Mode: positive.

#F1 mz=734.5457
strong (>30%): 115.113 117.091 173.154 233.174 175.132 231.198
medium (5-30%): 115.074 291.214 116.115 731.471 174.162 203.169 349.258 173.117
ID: Fragments with one fitting formula: 173.117 C9H17O3+, 117.091 C6H13O2+. No confident formula. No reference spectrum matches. tR 9.3 min.

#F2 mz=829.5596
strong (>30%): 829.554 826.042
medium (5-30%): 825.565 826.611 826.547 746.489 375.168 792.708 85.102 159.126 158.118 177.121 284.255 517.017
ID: Fragments with one fitting formula: 158.118 C8H16NO2+, 85.102 C6H13+. No confident formula. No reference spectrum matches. tR 9.3 min.

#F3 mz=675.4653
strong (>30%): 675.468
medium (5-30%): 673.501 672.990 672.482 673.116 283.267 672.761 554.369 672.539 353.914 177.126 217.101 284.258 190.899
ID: No confident formula. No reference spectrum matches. tR 9.6 min.
